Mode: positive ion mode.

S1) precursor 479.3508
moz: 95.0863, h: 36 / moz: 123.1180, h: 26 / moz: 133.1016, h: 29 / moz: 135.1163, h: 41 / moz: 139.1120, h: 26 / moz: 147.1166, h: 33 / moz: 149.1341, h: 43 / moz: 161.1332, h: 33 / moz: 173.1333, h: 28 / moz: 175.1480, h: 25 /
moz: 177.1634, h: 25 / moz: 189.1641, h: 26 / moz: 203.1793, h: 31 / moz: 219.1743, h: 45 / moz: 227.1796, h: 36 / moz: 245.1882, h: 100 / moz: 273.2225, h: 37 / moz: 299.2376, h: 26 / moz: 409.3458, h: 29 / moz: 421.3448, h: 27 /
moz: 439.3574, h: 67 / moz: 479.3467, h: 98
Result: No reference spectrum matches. No confident formula. By mass alone: 173.1333 C13H17+, 161.1332 C12H17+, 147.1166 C11H15+, 139.1120 C9H15O+, 135.1163 C10H15+, 133.1016 C10H13+. RT 7.5 min.

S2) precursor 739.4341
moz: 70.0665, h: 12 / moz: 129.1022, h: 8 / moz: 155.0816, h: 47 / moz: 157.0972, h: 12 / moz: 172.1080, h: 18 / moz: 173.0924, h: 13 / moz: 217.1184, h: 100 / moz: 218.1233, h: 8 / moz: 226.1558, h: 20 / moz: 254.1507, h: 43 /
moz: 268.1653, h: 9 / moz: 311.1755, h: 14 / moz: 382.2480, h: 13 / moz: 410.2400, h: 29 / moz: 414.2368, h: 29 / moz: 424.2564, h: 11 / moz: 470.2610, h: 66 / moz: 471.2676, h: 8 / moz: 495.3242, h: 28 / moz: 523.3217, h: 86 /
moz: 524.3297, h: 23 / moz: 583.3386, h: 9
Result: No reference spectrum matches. No confident formula. By mass alone: 173.0924 C7H13N2O3+, 172.1080 C7H14N3O2+, 157.0972 C7H13N2O2+, 155.0816 C7H11N2O2+, 129.1022 C6H13N2O+. RT 3.6 min.

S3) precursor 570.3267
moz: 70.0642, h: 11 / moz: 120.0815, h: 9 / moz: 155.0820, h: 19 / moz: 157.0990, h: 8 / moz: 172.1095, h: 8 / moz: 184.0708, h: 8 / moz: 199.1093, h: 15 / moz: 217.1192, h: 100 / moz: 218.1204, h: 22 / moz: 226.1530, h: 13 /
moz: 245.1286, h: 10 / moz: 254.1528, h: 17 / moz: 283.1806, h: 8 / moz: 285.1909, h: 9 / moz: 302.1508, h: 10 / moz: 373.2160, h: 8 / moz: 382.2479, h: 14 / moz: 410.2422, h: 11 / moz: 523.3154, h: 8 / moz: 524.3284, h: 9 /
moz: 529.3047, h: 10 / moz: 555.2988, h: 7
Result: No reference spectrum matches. No confident formula. By mass alone: 155.0820 C7H11N2O2+, 120.0815 C8H10N+. RT 4.1 min.

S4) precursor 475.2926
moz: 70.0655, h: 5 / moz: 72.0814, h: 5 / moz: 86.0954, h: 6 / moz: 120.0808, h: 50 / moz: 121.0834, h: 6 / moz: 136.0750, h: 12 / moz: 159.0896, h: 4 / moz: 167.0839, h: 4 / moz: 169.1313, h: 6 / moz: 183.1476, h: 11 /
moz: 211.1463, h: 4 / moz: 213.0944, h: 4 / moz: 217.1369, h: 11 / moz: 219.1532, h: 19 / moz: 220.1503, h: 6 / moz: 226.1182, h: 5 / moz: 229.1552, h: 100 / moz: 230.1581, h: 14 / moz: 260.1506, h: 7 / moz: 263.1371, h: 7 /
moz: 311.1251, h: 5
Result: Likely formula C25H38N4O5 ([M+H]+, ion C25H39N4O5+). A better scan would help confirm this. Estimated probability 0.80. RT 3.8 min.
Structure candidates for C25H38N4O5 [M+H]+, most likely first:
  CCC(C)C(NC(=O)C1CCCN1C(=O)C(Cc1ccccc1)NC(=O)C(N)C(C)C)C(=O)O (in silico) (5%)
  CCC(C)C(NC(=O)C1CCCN1C(=O)C(NC(=O)C(N)Cc1ccccc1)C(C)C)C(=O)O (in silico) (5%)
  none of these (90%)
Peak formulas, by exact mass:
  m/z 70.0655 C4H8N+
  m/z 72.0814 C4H10N+
  m/z 120.0808 C8H10N+
  m/z 136.0750 C8H10NO+
  m/z 226.1182 C10H16N3O3+
  m/z 229.1552 C11H21N2O3+

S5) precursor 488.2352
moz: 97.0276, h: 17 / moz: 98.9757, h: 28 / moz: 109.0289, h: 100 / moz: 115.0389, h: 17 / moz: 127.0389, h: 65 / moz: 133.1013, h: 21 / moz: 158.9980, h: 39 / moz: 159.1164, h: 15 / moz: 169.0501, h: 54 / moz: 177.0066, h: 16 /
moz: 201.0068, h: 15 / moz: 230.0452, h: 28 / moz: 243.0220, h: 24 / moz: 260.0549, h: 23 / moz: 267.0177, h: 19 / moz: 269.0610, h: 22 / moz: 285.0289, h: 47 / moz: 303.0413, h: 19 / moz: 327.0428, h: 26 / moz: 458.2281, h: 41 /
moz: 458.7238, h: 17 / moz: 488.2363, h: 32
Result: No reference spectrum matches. No confident formula. By mass alone: 159.1164 C12H15+, 133.1013 C10H13+, 127.0389 C6H7O3+, 115.0389 C5H7O3+, 109.0289 C6H5O2+. RT 6.6 min.

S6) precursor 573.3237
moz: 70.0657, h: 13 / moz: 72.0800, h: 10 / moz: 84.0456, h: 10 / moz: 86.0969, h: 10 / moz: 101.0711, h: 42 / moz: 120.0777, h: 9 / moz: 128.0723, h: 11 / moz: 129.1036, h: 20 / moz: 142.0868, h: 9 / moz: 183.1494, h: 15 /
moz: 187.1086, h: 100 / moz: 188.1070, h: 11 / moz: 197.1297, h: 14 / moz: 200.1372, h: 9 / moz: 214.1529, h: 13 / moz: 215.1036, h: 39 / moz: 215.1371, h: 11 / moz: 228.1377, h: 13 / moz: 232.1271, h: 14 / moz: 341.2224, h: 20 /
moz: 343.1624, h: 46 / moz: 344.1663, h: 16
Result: Likely formula C25H44N6O9 ([M+H]+, ion C25H45N6O9+). Class: Carboxylic acids and derivatives. Estimated probability 0.89. RT 3.3 min.
Structure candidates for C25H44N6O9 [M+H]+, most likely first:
  CC(C)CC(NC(=O)C(CCC(N)=O)NC(=O)C(NC(=O)C(N)CC(=O)O)C(C)C)C(=O)NC(C(=O)O)C(C)C (in silico) (7%)
  CCC(C)C(NC(=O)C(CCC(N)=O)NC(=O)C(NC(=O)C(N)CC(=O)O)C(C)C)C(=O)NC(C(=O)O)C(C)C (in silico) (4%)
  none of these (89%)
Peak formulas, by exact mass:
  m/z 70.0657 C4H8N+
  m/z 72.0800 C4H10N+
  m/z 86.0969 C5H12N+
  m/z 101.0711 C4H9N2O+
  m/z 120.0777 C3H10N3O2+
  m/z 142.0868 C7H12NO2+
  m/z 183.1494 C10H19N2O+
  m/z 187.1086 C8H15N2O3+
  m/z 188.1070 C12H14NO+
  m/z 228.1377 C15H18NO+
  m/z 343.1624 C14H23N4O6+

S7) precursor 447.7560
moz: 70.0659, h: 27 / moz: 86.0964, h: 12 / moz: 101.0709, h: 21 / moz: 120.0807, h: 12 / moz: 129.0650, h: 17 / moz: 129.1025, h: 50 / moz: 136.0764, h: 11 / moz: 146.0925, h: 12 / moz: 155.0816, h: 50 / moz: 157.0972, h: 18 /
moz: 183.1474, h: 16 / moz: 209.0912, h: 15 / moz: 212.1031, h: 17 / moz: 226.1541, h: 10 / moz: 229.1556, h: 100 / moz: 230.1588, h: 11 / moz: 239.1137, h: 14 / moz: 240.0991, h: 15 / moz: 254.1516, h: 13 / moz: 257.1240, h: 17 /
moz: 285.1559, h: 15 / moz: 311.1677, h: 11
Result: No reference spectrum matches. No confident formula. By mass alone: 157.0972 C7H13N2O2+, 155.0816 C7H11N2O2+, 146.0925 C5H12N3O2+, 136.0764 C8H10NO+, 129.1025 C6H13N2O+, 120.0807 C8H10N+, 101.0709 C4H9N2O+, 86.0964 C5H12N+. RT 3.4 min.

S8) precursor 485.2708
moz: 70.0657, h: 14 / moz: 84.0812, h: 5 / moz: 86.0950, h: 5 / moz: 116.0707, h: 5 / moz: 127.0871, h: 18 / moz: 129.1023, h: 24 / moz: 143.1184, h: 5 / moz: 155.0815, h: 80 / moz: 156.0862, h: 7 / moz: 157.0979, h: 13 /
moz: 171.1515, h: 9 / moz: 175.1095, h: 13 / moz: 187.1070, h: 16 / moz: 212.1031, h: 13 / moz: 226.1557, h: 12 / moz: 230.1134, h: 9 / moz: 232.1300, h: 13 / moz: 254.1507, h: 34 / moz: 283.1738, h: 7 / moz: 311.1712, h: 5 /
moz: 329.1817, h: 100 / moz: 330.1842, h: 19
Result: Likely formula C21H36N6O7 ([M+H]+, ion C21H37N6O7+). Estimated probability 0.80. RT 2.8 min.
Peak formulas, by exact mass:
  m/z 70.0657 C4H8N+
  m/z 84.0812 C5H10N+
  m/z 116.0707 C5H10NO2+
  m/z 127.0871 C6H11N2O+
  m/z 129.1023 C6H13N2O+
  m/z 143.1184 C7H15N2O+
  m/z 155.0815 C7H11N2O2+
  m/z 157.0979 C7H13N2O2+
  m/z 187.1070 C8H15N2O3+
  m/z 212.1031 C9H14N3O3+
  m/z 226.1557 C11H20N3O2+
  m/z 230.1134 C9H16N3O4+
  m/z 232.1300 C9H18N3O4+
  m/z 254.1507 C12H20N3O3+
  m/z 311.1712 C14H23N4O4+ (C7H14N2O3 lost)
  m/z 329.1817 C14H25N4O5+ (C7H12N2O2 lost)

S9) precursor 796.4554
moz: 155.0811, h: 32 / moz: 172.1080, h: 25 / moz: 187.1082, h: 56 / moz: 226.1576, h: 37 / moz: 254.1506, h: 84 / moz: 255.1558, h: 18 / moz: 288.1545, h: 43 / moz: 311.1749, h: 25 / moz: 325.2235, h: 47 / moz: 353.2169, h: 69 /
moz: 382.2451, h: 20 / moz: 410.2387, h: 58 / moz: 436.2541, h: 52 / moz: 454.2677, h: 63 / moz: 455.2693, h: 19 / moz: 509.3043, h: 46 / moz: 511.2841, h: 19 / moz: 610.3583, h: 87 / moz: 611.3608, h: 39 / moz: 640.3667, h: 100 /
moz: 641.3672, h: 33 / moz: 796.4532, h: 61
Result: Ion formula probably C36H62N9O11+. Estimated probability 0.65. RT 3.2 min.
Peak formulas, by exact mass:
  m/z 155.0811 C7H11N2O2+
  m/z 172.1080 C7H14N3O2+
  m/z 187.1082 C8H15N2O3+
  m/z 254.1506 C12H20N3O3+
  m/z 311.1749 C19H23N2O2+
  m/z 353.2169 C16H33O8+
  m/z 640.3667 C29H50N7O9+ (C7H12N2O2 lost)
  m/z 796.4532 precursor

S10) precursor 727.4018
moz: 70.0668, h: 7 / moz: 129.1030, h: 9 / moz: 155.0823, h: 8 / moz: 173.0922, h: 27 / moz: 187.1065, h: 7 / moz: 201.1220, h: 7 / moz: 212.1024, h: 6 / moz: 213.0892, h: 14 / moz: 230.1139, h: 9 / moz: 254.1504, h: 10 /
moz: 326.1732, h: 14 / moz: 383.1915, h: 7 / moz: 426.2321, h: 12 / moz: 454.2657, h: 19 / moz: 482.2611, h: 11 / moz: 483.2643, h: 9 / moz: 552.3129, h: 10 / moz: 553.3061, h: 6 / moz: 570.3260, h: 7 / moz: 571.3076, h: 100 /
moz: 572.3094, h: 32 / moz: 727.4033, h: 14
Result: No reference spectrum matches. No confident formula. By mass alone: 173.0922 C7H13N2O3+, 129.1030 C6H13N2O+. RT 3.3 min.

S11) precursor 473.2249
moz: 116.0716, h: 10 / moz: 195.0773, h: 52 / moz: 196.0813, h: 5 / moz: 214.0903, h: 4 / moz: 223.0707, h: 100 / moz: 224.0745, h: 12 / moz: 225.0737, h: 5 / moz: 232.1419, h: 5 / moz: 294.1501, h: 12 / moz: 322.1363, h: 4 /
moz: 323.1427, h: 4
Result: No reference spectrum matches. Ranked ion formulas (unconfirmed): C20H33N4O9+ (87% of fragment height). RT 1.4 min.

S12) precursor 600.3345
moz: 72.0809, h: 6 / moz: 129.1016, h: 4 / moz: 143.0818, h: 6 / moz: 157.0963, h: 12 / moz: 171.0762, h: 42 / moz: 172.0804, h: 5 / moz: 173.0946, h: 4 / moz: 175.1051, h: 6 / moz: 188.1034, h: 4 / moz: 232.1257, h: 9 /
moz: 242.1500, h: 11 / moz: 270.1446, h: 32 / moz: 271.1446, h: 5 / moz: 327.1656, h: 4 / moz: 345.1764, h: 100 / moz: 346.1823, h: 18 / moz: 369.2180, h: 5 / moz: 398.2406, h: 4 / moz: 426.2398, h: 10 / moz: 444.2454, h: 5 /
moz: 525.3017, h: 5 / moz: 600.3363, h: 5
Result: Likely formula C26H45N7O9 ([M+H]+, ion C26H46N7O9+). Estimated probability 0.79. RT 3.0 min.
Peak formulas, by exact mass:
  m/z 72.0809 C4H10N+
  m/z 129.1016 C6H13N2O+
  m/z 143.0818 C6H11N2O2+
  m/z 171.0762 C7H11N2O3+
  m/z 188.1034 C7H14N3O3+
  m/z 242.1500 C11H20N3O3+
  m/z 270.1446 C12H20N3O4+
  m/z 271.1446 C16H19N2O2+
  m/z 345.1764 C14H25N4O6+
  m/z 398.2406 C18H32N5O5+
  m/z 426.2398 C24H32N3O4+ (C2H14N4O5 lost)
  m/z 444.2454 C19H34N5O7+ (C7H12N2O2 lost)
  m/z 525.3017 C24H41N6O7+ (C2H5NO2 lost)
  m/z 600.3363 precursor

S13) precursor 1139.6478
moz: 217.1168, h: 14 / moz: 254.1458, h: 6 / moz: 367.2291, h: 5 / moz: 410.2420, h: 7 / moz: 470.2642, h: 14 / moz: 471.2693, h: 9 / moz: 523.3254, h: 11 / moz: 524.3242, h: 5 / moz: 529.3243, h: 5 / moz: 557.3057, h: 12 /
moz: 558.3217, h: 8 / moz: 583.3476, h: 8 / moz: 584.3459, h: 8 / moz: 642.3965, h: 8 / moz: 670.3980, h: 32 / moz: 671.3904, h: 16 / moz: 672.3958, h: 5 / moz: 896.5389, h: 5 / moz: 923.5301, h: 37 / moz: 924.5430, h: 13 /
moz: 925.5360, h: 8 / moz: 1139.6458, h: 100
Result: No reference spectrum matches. No confident formula. RT 4.1 min.

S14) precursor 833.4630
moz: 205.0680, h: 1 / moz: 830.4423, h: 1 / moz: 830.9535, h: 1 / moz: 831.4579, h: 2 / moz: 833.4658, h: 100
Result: Ion formula probably C43H70NaO14+. A better scan would help confirm this. RT 5.5 min.

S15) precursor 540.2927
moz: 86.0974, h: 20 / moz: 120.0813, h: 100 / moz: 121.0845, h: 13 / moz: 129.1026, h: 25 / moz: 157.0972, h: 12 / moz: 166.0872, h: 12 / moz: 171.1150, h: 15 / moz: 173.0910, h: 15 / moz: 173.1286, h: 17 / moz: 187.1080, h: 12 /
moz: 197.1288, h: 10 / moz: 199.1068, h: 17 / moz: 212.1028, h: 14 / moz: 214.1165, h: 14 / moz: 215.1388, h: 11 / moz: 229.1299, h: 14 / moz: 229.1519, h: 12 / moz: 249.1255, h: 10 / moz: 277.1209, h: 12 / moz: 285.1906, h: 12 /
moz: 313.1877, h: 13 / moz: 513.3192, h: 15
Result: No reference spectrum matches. No confident formula. By mass alone: 173.1286 C8H17N2O2+, 157.0972 C7H13N2O2+, 129.1026 C6H13N2O+, 120.0813 C8H10N+. RT 3.4 min.

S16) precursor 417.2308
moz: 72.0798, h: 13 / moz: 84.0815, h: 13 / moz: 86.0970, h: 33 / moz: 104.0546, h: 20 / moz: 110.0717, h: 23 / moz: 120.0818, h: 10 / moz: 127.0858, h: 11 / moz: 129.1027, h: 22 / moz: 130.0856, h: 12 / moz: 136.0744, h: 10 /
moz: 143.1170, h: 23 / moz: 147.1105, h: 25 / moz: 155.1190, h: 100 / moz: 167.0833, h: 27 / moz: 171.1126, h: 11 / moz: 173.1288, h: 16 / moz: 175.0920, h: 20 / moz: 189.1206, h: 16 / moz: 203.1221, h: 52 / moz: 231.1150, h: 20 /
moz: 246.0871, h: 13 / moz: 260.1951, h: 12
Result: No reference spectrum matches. No confident formula. By mass alone: 173.1288 C8H17N2O2+, 129.1027 C6H13N2O+, 110.0717 C5H8N3+, 86.0970 C5H12N+, 84.0815 C5H10N+. RT 2.9 min.

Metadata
Organism or sample type: Acinonyx jubatus
Acquired on: maXis
This injection: health: healthy; treatment: diet change to new meat diet; method: C18 positive ESI maXis; material: feces; time: DAY 19
Project: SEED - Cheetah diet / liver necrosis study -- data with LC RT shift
